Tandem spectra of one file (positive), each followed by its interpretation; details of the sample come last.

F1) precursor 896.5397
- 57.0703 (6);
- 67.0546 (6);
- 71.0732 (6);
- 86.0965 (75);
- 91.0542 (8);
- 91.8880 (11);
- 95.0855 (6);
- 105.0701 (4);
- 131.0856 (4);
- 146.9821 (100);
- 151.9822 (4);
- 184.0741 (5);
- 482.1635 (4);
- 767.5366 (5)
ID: Low-mass fragments fit 95.0855 C7H11+, 91.0542 C7H7+, 86.0965 C5H12N+, 67.0546 C5H7+, 57.0703 C4H9+. Formula: undetermined. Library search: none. tR 409 s.

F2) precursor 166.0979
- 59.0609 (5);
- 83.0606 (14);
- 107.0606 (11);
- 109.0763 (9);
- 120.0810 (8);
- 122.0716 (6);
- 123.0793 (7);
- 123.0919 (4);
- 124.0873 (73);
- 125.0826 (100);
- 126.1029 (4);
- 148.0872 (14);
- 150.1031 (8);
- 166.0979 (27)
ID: C8H12N3O+; most likely C8H11N3O as [M+H]+. No structure assigned. (p = 0.87). tR 429 s.
Candidates for C8H11N3O [M+H]+, with the chance of each: N-(2,5-dimethylpyrimidin-4-yl)acetamide, CC(=O)Nc1nc(C)ncc1C (in silico): 0.09 | CC(=O)Nc1cnc(C)nc1C (in silico): 0.04 | CC(=O)Nc1nc(C)cnc1C (in silico): 0.04 | something else: 0.83
Fragment ions: 59.0609: C2H7N2+ | 83.0606: C4H7N2+ | 107.0606: C6H7N2+ | 109.0763: C6H9N2+ | 122.0716: C6H8N3+ | 123.0919: C7H11N2+ | 124.0873: C6H10N3+ | 148.0872: C8H10N3+ | 166.0979: precursor

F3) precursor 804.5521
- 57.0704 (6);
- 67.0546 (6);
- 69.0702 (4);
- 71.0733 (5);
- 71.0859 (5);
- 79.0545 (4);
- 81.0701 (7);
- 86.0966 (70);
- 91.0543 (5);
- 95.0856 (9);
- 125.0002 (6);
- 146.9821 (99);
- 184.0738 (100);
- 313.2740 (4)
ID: Tentative composition C44H80NNaO8P+. Class: Glycerophospholipids. (p = 0.88). tR 429 s.
Fragment ions: 57.0704: C4H9+ | 67.0546: C5H7+ | 71.0859: C5H11+ | 81.0701: C6H9+ | 86.0966: C5H12N+ | 91.0543: C7H7+ | 95.0856: C7H11+ | 146.9821: C2H5NaO4P+

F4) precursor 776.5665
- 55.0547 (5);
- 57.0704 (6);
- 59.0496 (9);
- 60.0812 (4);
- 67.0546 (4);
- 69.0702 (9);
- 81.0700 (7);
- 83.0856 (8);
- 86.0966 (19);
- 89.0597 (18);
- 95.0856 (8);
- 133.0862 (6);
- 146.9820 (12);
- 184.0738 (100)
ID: Low-mass fragments fit 133.0862 C6H13O3+, 95.0856 C7H11+, 89.0597 C4H9O2+, 86.0966 C5H12N+, 83.0856 C6H11+, 81.0700 C6H9+, 69.0702 C5H9+, 59.0496 C3H7O+, 57.0704 C4H9+. Formula: undetermined. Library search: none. tR 409 s.

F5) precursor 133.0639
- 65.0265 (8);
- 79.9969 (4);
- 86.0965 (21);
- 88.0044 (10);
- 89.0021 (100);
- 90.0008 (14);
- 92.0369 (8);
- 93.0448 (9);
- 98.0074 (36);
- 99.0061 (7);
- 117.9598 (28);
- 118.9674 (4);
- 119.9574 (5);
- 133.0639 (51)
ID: Low-mass fragments fit 93.0448 C5H5N2+, 86.0965 C5H12N+. Formula: undetermined. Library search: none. tR 427 s.

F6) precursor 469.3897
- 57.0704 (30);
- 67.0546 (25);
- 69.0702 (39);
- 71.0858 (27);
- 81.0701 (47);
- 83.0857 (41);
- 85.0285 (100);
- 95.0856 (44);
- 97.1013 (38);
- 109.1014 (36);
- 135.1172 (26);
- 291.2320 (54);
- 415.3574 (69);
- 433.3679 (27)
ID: Tentative composition C28H53O5+. Another ion of the same compound would help confirm this. (p = 0.66). tR 413 s.
Fragment ions: 57.0704: C4H9+ | 67.0546: C5H7+ | 69.0702: C5H9+ | 71.0858: C5H11+ | 81.0701: C6H9+ | 83.0857: C6H11+ | 85.0285: C4H5O2+ | 95.0856: C7H11+ | 97.1013: C7H13+ | 109.1014: C8H13+ | 135.1172: C10H15+ | 415.3574: C28H47O2+ | 433.3679: C28H49O3+

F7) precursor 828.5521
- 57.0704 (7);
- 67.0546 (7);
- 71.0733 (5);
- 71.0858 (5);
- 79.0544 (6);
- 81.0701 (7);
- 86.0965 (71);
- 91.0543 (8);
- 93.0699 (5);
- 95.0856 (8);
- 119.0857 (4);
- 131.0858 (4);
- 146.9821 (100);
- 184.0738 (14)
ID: C46H80NNaO8P+; most likely C46H80NO8P as [M+Na]+. No structure assigned. (p = 0.82). tR 407 s.
Fragment ions: 57.0704: C4H9+ | 67.0546: C5H7+ | 71.0858: C5H11+ | 79.0544: C6H7+ | 81.0701: C6H9+ | 86.0965: C5H12N+ | 91.0543: C7H7+ | 93.0699: C7H9+ | 95.0856: C7H11+ | 119.0857: C9H11+ | 146.9821: C2H5NaO4P+

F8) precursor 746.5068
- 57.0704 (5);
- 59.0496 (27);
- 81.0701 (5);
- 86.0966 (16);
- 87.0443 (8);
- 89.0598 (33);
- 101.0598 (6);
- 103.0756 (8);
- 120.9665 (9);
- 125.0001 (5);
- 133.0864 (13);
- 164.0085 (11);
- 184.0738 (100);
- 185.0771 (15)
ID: Low-mass fragments fit 133.0864 C6H13O3+, 103.0756 C5H11O2+, 101.0598 C5H9O2+, 89.0598 C4H9O2+, 87.0443 C4H7O2+, 86.0966 C5H12N+, 81.0701 C6H9+, 59.0496 C3H7O+, 57.0704 C4H9+. Tentative formulas, best first: C36H74N3NaO9P+ 0.44. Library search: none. tR 409 s.

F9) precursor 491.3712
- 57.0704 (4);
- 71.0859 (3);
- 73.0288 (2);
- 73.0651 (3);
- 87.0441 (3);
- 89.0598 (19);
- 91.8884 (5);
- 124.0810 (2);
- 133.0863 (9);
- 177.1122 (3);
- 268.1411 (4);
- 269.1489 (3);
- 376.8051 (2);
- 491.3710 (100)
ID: Low-mass fragments fit 133.0863 C6H13O3+, 89.0598 C4H9O2+, 87.0441 C4H7O2+, 73.0651 C4H9O+, 73.0288 C3H5O2+, 71.0859 C5H11+, 57.0704 C4H9+. Formula: undetermined. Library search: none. tR 414 s.

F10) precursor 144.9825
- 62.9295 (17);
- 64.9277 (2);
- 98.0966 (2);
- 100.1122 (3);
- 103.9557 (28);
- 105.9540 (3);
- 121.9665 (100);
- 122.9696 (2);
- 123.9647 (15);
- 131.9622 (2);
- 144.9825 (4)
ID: Reads as inorganic or metal-containing ion. (p = 0.80). tR 424 s.

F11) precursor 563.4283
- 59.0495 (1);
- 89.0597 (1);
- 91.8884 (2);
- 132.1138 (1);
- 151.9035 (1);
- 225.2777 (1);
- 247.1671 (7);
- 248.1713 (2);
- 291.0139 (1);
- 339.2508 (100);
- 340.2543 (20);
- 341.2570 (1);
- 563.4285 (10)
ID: Tentative composition C32H60NaO6+. (p = 0.59). tR 418 s.
Fragment ions: 247.1671: C14H24NaO2+ | 339.2508: C18H36NaO4+ | 563.4285: precursor

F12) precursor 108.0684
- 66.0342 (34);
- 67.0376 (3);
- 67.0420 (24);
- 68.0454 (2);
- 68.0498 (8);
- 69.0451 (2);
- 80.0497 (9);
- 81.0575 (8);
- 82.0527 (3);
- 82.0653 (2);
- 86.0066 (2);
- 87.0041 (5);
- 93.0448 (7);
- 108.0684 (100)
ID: Neutral losses: HCN to 81.0575. Low-mass fragments fit 93.0448 C5H5N2+, 80.0497 C5H6N+, 69.0451 C3H5N2+, 68.0498 C4H6N+, 66.0342 C4H4N+. Formula: undetermined. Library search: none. tR 419 s.

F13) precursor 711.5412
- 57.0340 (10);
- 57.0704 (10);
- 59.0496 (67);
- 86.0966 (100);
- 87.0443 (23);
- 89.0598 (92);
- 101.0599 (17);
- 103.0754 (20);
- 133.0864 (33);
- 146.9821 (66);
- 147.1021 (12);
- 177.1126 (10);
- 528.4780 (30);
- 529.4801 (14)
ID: A weak lead: SM 33:1;O2, C38H77N2O6P, [M+Na]+. (p = 0.54). tR 419 s.
Fragment ions: 57.0340: C3H5O+ | 57.0704: C4H9+ | 59.0496: C3H7O+ | 86.0966: C5H12N+ | 87.0443: C4H7O2+ | 101.0599: C5H9O2+ | 103.0754: C5H11O2+ | 146.9821: C2H5NaO4P+ | 147.1021: C7H15O3+ | 528.4780: C35H62NO2+

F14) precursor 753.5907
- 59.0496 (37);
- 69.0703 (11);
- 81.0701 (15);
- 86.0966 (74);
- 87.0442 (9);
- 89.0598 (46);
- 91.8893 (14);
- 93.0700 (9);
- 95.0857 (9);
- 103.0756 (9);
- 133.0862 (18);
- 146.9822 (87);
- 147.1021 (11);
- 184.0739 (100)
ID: Low-mass fragments fit 147.1021 C7H15O3+, 133.0862 C6H13O3+, 103.0756 C5H11O2+, 95.0857 C7H11+, 93.0700 C7H9+, 89.0598 C4H9O2+, 87.0442 C4H7O2+, 86.0966 C5H12N+, 81.0701 C6H9+, 69.0703 C5H9+, 59.0496 C3H7O+. Formula: undetermined. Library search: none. tR 415 s.

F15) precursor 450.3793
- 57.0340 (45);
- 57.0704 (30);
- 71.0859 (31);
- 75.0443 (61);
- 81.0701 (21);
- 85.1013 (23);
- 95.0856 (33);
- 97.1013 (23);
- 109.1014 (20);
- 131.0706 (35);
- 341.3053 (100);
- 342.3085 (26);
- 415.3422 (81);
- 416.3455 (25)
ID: [M+NH4]+ of C24H48O6; a weak lead is 3-(2,3-Dihydroxypropoxy)-2-hydroxypropyl stearate, CCCCCCCCCCCCCCCCCC(=O)OCC(O)COCC(O)CO or something close to it. (p = 0.53). tR 405 s.
Candidates for C24H48O6 [M+NH4]+, with the chance of each: 3-(2,3-Dihydroxypropoxy)-2-hydroxypropyl stearate, CCCCCCCCCCCCCCCCCC(=O)OCC(O)COCC(O)CO: 0.53 | CCCCCCCCCCCCCCCCCC(=O)OC(CO)COCC(O)CO: 0.09 | CC(C)CCCCCCCCCCCCCCC(=O)OCC(O)COCC(O)CO: 0.05 | [2-(2,3-dihydroxypropoxy)-3-hydroxypropyl] octadecanoate, CCCCCCCCCCCCCCCCCC(=O)OCC(CO)OCC(O)CO: 0.03 | something else: 0.30
Fragment ions: 57.0340: C3H5O+ | 57.0704: C4H9+ | 71.0859: C5H11+ | 75.0443: C3H7O2+ | 81.0701: C6H9+ | 85.1013: C6H13+ | 95.0856: C7H11+ | 97.1013: C7H13+ | 109.1014: C8H13+ | 131.0706: C6H11O3+ | 341.3053: C21H41O3+ | 415.3422: C24H47O5+

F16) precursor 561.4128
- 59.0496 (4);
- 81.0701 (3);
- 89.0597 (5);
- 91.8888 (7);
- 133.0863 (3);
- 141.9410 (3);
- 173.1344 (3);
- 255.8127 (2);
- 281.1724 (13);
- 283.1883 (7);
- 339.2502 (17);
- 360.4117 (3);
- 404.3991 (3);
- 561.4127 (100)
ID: Tentative composition C32H58NaO6+. A better scan would help confirm this. (p = 0.74). tR 413 s.
Fragment ions: 59.0496: C3H7O+ | 81.0701: C6H9+ | 281.1724: C14H26NaO4+ | 283.1883: C14H28NaO4+ | 339.2502: C18H36NaO4+ | 561.4127: precursor

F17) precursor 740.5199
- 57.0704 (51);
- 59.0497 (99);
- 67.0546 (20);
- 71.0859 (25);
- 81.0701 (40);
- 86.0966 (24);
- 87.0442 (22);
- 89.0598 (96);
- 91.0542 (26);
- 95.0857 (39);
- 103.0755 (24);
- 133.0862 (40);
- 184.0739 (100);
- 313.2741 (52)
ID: Tentative composition C41H75NO8P+. A better scan would help confirm this. (p = 0.63). tR 429 s.
Fragment ions: 57.0704: C4H9+ | 59.0497: C3H7O+ | 67.0546: C5H7+ | 71.0859: C5H11+ | 81.0701: C6H9+ | 86.0966: C5H12N+ | 87.0442: C4H7O2+ | 91.0542: C7H7+ | 95.0857: C7H11+ | 103.0755: C5H11O2+ | 184.0739: C5H15NO4P+ | 313.2741: C19H37O3+

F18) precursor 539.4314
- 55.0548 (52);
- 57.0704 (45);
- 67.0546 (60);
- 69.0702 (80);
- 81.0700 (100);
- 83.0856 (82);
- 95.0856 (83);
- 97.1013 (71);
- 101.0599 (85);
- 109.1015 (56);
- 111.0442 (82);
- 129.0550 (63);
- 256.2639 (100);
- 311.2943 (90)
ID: Tentative composition C32H59O6+. Another ion of the same compound would help confirm this. (p = 0.69). tR 413 s.
Fragment ions: 55.0548: C4H7+ | 57.0704: C4H9+ | 67.0546: C5H7+ | 69.0702: C5H9+ | 81.0700: C6H9+ | 83.0856: C6H11+ | 95.0856: C7H11+ | 97.1013: C7H13+ | 101.0599: C5H9O2+ | 109.1015: C8H13+ | 111.0442: C6H7O2+ | 129.0550: C6H9O3+ | 311.2943: C20H39O2+

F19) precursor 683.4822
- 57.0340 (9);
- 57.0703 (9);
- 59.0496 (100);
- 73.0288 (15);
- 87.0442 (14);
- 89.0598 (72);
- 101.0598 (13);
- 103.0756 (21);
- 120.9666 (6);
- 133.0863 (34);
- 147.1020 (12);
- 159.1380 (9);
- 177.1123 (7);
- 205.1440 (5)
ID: Low-mass fragments fit 159.1380 C9H19O2+, 147.1020 C7H15O3+, 133.0863 C6H13O3+, 103.0756 C5H11O2+, 101.0598 C5H9O2+, 89.0598 C4H9O2+, 87.0442 C4H7O2+, 73.0288 C3H5O2+, 59.0496 C3H7O+, 57.0703 C4H9+, 57.0340 C3H5O+. Formula: undetermined. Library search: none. tR 431 s.

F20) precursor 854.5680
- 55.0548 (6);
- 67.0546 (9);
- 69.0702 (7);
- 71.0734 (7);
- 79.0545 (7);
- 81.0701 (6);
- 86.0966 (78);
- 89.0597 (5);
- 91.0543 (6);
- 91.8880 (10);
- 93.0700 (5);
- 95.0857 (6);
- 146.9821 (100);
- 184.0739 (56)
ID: C48H82NNaO8P+; most likely C48H82NO8P as [M+Na]+. No structure assigned. Class: Glycerophospholipids. (p = 0.78). tR 420 s.
Fragment ions: 55.0548: C4H7+ | 67.0546: C5H7+ | 69.0702: C5H9+ | 79.0545: C6H7+ | 81.0701: C6H9+ | 86.0966: C5H12N+ | 91.0543: C7H7+ | 93.0700: C7H9+ | 95.0857: C7H11+ | 146.9821: C2H5NaO4P+

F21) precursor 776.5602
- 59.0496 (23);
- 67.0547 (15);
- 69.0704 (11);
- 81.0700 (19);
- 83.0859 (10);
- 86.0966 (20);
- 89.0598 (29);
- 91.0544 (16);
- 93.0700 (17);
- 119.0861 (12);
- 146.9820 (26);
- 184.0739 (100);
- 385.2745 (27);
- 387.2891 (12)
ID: Tentative composition C45H79NO7P+. (p = 0.80). tR 430 s.
Fragment ions: 59.0496: C3H7O+ | 67.0547: C5H7+ | 69.0704: C5H9+ | 81.0700: C6H9+ | 83.0859: C6H11+ | 86.0966: C5H12N+ | 91.0544: C7H7+ | 93.0700: C7H9+ | 119.0861: C9H11+ | 184.0739: C5H15NO4P+ | 385.2745: C25H37O3+ | 387.2891: C25H39O3+

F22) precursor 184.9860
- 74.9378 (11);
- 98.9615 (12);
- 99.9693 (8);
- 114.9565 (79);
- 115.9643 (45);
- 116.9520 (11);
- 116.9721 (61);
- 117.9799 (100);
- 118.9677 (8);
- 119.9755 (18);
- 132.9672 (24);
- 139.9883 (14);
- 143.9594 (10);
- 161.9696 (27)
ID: Reads as inorganic or metal-containing ion. (p = 0.80). tR 430 s.

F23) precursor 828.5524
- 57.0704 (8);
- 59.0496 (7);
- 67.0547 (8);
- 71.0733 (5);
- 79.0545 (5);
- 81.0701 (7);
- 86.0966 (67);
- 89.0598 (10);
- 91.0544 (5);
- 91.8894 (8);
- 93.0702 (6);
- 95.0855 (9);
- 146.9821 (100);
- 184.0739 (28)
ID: A weak lead: PC 38:6, C46H80NO8P, [M+Na]+. (p = 0.57). tR 428 s.
Fragment ions: 57.0704: C4H9+ | 59.0496: C3H7O+ | 67.0547: C5H7+ | 79.0545: C6H7+ | 81.0701: C6H9+ | 86.0966: C5H12N+ | 91.0544: C7H7+ | 93.0702: C7H9+ | 95.0855: C7H11+ | 146.9821: C2H5NaO4P+

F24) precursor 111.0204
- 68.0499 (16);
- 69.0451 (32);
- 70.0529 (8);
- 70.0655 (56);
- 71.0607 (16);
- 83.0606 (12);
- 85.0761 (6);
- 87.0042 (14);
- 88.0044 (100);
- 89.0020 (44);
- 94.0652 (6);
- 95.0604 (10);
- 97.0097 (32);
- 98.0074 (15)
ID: Formula: undetermined. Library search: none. tR 433 s.

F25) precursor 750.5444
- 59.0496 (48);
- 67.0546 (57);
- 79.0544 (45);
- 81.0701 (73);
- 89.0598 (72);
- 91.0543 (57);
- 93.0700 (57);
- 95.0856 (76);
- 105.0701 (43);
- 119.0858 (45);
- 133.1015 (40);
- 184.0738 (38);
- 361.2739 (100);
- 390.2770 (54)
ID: Tentative composition C43H77NO7P+. (p = 0.58). tR 419 s.
Fragment ions: 59.0496: C3H7O+ | 67.0546: C5H7+ | 79.0544: C6H7+ | 81.0701: C6H9+ | 91.0543: C7H7+ | 93.0700: C7H9+ | 95.0856: C7H11+ | 105.0701: C8H9+ | 119.0858: C9H11+ | 133.1015: C10H13+ | 184.0738: C5H15NO4P+ | 361.2739: C23H37O3+ | 390.2770: C20H41NO4P+

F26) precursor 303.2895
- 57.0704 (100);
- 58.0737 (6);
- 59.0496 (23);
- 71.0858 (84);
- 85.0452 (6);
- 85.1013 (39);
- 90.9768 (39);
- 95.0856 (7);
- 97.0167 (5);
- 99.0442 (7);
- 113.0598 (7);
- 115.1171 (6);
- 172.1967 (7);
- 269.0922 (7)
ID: [M+H]+ of C18H38O3; a weak lead is 1-(1-dodecoxypropan-2-yloxy)propan-2-ol, CCCCCCCCCCCCOCC(C)OCC(C)O or something close to it. Class: Organooxygen compounds. (p = 0.53). tR 404 s.
Candidates for C18H38O3 [M+H]+, with the chance of each: 1-(1-dodecoxypropan-2-yloxy)propan-2-ol, CCCCCCCCCCCCOCC(C)OCC(C)O: 0.53 | 2-(2-dodecoxypropoxy)propan-1-ol, CCCCCCCCCCCCOC(C)COC(C)CO: 0.08 | 2-(2-tetradecoxyethoxy)ethanol, CCCCCCCCCCCCCCOCCOCCO: 0.03 | something else: 0.36
Fragment ions: 57.0704: C4H9+ | 59.0496: C3H7O+ | 71.0858: C5H11+ | 85.1013: C6H13+ | 95.0856: C7H11+

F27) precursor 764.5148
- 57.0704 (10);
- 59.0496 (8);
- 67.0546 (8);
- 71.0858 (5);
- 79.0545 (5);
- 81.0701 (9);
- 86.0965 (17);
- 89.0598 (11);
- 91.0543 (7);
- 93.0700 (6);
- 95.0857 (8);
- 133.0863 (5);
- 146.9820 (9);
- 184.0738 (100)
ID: Low-mass fragments fit 95.0857 C7H11+, 93.0700 C7H9+, 91.0543 C7H7+, 89.0598 C4H9O2+, 86.0965 C5H12N+, 81.0701 C6H9+, 79.0545 C6H7+, 71.0858 C5H11+, 67.0546 C5H7+, 59.0496 C3H7O+, 57.0704 C4H9+. Formula: undetermined. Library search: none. tR 405 s.

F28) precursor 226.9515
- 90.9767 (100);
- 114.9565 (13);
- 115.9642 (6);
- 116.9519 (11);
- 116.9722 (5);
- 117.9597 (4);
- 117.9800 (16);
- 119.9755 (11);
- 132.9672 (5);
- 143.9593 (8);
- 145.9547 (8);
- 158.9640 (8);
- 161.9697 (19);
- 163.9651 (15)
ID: Reads as inorganic or metal-containing ion. (p = 0.80). tR 432 s.

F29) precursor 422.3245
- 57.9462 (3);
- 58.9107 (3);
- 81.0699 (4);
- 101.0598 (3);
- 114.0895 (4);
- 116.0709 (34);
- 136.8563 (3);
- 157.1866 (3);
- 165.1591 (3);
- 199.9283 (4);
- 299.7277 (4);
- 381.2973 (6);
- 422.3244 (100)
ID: Low-mass fragments fit 116.0709 C5H10NO2+, 101.0598 C5H9O2+, 81.0699 C6H9+. Formula: undetermined. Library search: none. tR 424 s.

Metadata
Organism: Homo sapiens
MS platform: Q Exactive
Study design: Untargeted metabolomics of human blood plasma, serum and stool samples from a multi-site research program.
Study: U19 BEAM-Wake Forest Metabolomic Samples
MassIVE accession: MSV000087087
